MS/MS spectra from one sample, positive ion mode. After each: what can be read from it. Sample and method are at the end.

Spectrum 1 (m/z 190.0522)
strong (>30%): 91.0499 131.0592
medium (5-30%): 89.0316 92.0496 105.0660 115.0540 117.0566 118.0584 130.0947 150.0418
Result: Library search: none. Formula: undetermined. Low-mass fragments fit 115.0540 C9H7+. Retention time: 852 s.

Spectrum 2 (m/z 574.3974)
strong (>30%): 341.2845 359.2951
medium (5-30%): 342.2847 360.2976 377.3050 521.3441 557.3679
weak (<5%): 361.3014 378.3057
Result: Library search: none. Formula: undetermined. Retention time: 853 s.

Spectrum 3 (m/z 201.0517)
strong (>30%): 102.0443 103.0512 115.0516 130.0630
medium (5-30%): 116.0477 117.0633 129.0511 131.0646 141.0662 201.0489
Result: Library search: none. Candidate ion formulas, none certain: C10H10NaO3+ 0.08. Mass differences fit C3H2O3 to 115.0516. Retention time: 854 s.

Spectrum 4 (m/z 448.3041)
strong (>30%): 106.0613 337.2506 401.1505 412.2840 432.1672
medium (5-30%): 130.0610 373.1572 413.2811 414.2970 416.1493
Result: Best ion formula, uncertain: C26H42NO5+. Retention time: 860 s.

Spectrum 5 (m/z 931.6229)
strong (>30%): 270.0785 [C8H16NO9+] 303.0950 [C15H15N2O5+] 323.1294 372.1184 413.0985 468.3330 469.2635 470.3006 [C32H40NO2+] 488.3149 527.2219 [C24H35N2O11+]
Result: Best ion formula, uncertain: C52H87N2O12+. A better scan would help confirm this. Estimated probability 0.78. Retention time: 863 s.

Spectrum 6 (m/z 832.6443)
strong (>30%): 337.2536 338.2568 [C22H32N3+] 354.2803 [C24H36NO+] 355.2826 [C21H39O4+] 408.3111 [C24H42NO4+] 409.3163 815.6144 [C48H83N2O8+ (NH3 lost)] 816.6177
medium (5-30%): 372.2907 [C24H38NO2+] 817.6196
Result: Best ion formula, uncertain: C48H86N3O8+. This ion alone may not settle the call. Estimated probability 0.84. Retention time: 865 s.

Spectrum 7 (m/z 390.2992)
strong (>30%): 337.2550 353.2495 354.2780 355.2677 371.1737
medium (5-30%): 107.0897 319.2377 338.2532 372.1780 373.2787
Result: The ion is C24H40NO3+. Retention time: 869 s.

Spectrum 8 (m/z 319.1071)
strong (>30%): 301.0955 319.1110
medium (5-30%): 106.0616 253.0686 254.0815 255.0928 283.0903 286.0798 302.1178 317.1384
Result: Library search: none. Candidate ion formulas, none certain: C12H20N2O6P+ 0.17. Mass differences fit H2O to 301.0955. Retention time: 875 s.

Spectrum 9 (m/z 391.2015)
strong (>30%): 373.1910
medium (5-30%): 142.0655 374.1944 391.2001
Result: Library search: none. Candidate ion formulas, none certain: C16H31N4O5S+ 0.09. Mass differences fit H2O to 373.1910. Retention time: 880 s.

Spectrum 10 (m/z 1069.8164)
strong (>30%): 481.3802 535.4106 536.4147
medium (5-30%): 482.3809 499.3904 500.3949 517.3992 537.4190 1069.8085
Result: The ion is C62H109N4O10+. This ion alone may not settle the call. Much of the strong signal is not assigned to this ion. Retention time: 890 s.

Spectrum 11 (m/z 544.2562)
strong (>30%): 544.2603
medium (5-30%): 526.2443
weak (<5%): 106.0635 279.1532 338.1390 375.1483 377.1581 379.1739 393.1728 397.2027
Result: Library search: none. Formula: undetermined. Mass differences fit H2O to 526.2443. Retention time: 890 s.

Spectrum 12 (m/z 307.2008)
strong (>30%): 106.0654 [C7H8N+]
medium (5-30%): 107.0648 134.0958 [C9H12N+ (C8H15NO3 lost)] 148.0767
Result: Likely formula C17H26N2O3 ([M+H]+, ion C17H27N2O3+). Estimated probability 0.71. Retention time: 891 s.

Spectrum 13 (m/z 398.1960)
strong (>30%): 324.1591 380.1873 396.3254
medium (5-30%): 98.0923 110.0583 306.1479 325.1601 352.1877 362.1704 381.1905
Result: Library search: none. Formula: undetermined. Mass differences fit 2 H2O to 362.1704, CH2O2 to 352.1877. Retention time: 892 s.

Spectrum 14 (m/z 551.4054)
strong (>30%): 495.3571 497.3683 [C31H49N2O3+ (3 H2O lost)] 513.3752 515.3839 [C31H51N2O4+ (2 H2O lost)] 516.3823 549.3878
medium (5-30%): 102.0908 [C5H12NO+] 496.3566 [C28H50NO6+ (C3H5N lost)] 531.3721 533.3948 [C31H53N2O5+ (H2O lost)]
Result: Best ion formula, uncertain: C31H55N2O6+. Estimated probability 0.73. Retention time: 895 s.
Ranked candidates for C31H54N2O6 [M+H]+: Murecholamide, CC(=O)N(O)CCCCCNC(=O)CCC(C)C1CCC2C3C(O)CC4CC(O)CCC4(C)C3CC(O)C12C: 19%; something else: 81%

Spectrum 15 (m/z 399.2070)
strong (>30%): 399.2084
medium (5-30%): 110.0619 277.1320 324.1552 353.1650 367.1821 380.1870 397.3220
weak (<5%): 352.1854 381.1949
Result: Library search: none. Formula: undetermined. Mass differences fit H2O to 381.1949, C2H6O to 353.1650. Retention time: 895 s.

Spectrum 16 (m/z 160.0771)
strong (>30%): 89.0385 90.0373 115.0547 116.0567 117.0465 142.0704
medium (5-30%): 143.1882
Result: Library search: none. Formula: undetermined. Mass differences fit CH3NO to 115.0547. Low-mass fragments fit 89.0385 C7H5+. Retention time: 897 s.

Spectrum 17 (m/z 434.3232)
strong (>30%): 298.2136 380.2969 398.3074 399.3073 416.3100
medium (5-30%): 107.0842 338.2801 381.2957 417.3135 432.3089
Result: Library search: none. Candidate ion formulas, none certain: C26H44NO4+ 0.73. Assuming C26H44NO4+: main product ions: 416.3100 C26H42NO3+, 398.3074 C26H40NO2+, 381.2957 C23H41O4+, 380.2969 C26H38NO+, 107.0842 C8H11+. Mass differences fit H2O to 416.3100. Retention time: 899 s.

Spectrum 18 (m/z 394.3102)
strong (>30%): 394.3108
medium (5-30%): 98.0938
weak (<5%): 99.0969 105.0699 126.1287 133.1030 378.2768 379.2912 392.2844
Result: Likely formula C27H39NO ([M+H]+, ion C27H40NO+). Retention time: 901 s.

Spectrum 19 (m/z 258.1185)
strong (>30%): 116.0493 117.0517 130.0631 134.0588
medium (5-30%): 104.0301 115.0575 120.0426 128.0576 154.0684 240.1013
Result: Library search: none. Formula: undetermined. Low-mass fragments fit 116.0493 C8H6N+. Retention time: 903 s.

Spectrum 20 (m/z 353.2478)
strong (>30%): 271.1681 [C18H23O2+ (C6H10 lost)] 317.2271 [C24H29+ (2 H2O lost)] 335.2348 [C24H31O+ (H2O lost)] 353.2486 [precursor]
medium (5-30%): 106.0637 285.1815 [C19H25O2+ (C5H8 lost)] 289.0918 297.1788 311.2050 336.2436
Result: Best ion formula, uncertain: C24H33O2+. Estimated probability 0.87. Retention time: 904 s.
Ranked candidates for C24H34O3 [M+H-H2O]+: 3-oxochola-4,6-dien-24-oate, CC(CCC(=O)O)C1CCC2C3C=CC4=CC(=O)CCC4(C)C3CCC12C: 30%; 3-Oxo-5beta-chola-7,11-dien-24-oic Acid, CC(CCC(=O)O)C1CCC2C3=CCC4CC(=O)CCC4(C)C3C=CC21C: 4%; something else: 66%

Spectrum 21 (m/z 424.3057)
strong (>30%): 353.2484 [C24H33O2+ (H9NO3 lost)] 371.2581 [C24H35O3+ (2 H2O + NH3 lost)] 389.2693 [C24H37O4+ (H2O + NH3 lost)]
medium (5-30%): 105.0690 [C8H9+] 271.1702 317.2264 335.2383 [C24H31O+ (H11NO4 lost)] 336.2425 354.2485 372.2608
Result: [M+NH4]+ of C24H38O5; probably 7-Ketodeoxycholic acid, CC(CCC(=O)O)C1CCC2C3C(=O)CC4CC(O)CCC4(C)C3CC(O)C12C or a near isomer. Class: Steroids and steroid derivatives. Estimated probability 0.85. Retention time: 904 s.
Ranked candidates for C24H38O5 [M+NH4]+: 7-Ketodeoxycholic acid, CC(CCC(=O)O)C1CCC2C3C(=O)CC4CC(O)CCC4(C)C3CC(O)C12C: 47%; something else: 53%

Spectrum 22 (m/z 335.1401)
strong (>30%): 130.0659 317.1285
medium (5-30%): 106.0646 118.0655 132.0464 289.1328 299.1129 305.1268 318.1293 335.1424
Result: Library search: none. Candidate ion formulas, none certain: C17H20FN2O4+ 0.52. Top candidate: [M+H]+ of C17H19FN2O4. Assuming C17H20FN2O4+: fragments: 317.1285 C17H18FN2O3+, 305.1268 C16H18FN2O3+, 289.1328 C16H18FN2O2+, 132.0464 C5H7FNO2+. Mass differences fit H2O to 317.1285, CH2O to 305.1268, CH2O2 to 289.1328. Retention time: 905 s.

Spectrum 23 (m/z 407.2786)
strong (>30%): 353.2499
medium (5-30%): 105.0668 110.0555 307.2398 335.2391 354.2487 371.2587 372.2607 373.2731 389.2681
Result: Best ion formula, uncertain: C24H39O5+. This ion alone may not settle the call. Retention time: 907 s.

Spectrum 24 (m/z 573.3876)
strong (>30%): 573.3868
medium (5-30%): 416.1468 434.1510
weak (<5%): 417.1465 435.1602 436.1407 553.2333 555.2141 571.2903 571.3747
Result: Best ion formula, uncertain: C31H54N2NaO6+. This ion alone may not settle the call. Retention time: 908 s.

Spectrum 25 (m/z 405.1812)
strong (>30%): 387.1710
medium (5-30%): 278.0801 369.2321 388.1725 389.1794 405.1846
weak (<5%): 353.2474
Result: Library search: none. Candidate ion formulas, none certain: C24H25N2O4+ 0.82; C16H29N4O6S+ 0.11. Top candidate: [M+H]+ of C24H24N2O4. Assuming C24H25N2O4+: fragments: 387.1710 C24H23N2O3+, 278.0801 C17H12NO3+. Mass differences fit H2O to 387.1710. Retention time: 919 s.

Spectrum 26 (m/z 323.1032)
strong (>30%): 263.0826 [C16H11N2O2+ (C2H4O2 lost)] 281.0932 [C16H13N2O3+ (C2H2O lost)] 291.0771 [C17H11N2O3+ (CH4O lost)] 309.0872 [C17H13N2O4+ (CH2 lost)] 323.1044 [precursor]
medium (5-30%): 206.0865 264.0860 282.0963 292.0786 310.0909
Result: [M+H]+ of C18H14N2O4; best candidate, uncertain: COC(=O)c1cc2c([nH]c3ccccc32)c(-c2ccc(CO)o2)n1. Estimated probability 0.60. Retention time: 922 s.
Ranked candidates for C18H14N2O4 [M+H]+: COC(=O)c1cc2c([nH]c3ccccc32)c(-c2ccc(CO)o2)n1: 60%; something else: 40%

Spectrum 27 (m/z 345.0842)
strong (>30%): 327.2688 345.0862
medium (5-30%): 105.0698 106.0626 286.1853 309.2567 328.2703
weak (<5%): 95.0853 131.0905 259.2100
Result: The ion is C18H14N2NaO4+. This ion alone may not settle the call. Retention time: 922 s.

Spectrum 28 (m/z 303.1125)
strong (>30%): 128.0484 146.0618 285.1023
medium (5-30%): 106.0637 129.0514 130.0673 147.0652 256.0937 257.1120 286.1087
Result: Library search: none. Candidate ion formulas, none certain: C11H19N4O4S+ 0.13. Mass differences fit H2O to 285.1023. Retention time: 923 s.

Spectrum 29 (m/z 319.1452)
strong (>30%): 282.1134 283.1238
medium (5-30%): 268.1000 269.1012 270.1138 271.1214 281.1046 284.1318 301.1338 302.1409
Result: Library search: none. Candidate ion formulas, none certain: C20H19N2O2+ 0.51; C17H20FN2O3+ 0.47. Top candidate: [M+H]+ of C20H18N2O2. Assuming C20H19N2O2+: assigned ions: 301.1338 C20H17N2O+, 283.1238 C20H15N2+, 271.1214 C19H15N2+. Mass differences fit H2O to 301.1338, 2 H2O to 283.1238. Retention time: 931 s.

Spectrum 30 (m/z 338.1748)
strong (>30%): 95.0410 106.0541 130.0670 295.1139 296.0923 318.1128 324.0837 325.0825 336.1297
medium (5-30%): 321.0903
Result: Best ion formula, uncertain: C21H24NO3+. This ion alone may not settle the call. Much of the strong signal is not assigned to this ion. Retention time: 932 s.

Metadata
Source: Bacillus tequilensis
Instrument: micrOTOF-Q II
Preparation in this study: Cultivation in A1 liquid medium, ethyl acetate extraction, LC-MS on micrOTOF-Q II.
Material: bacterial culture extract
Medium: A1 liquid medium
Strain: BRB-191
Method: micrOTOF-Q II
Extract: ethyl acetate
Project: Marine Bacteria from Sao / Brazil
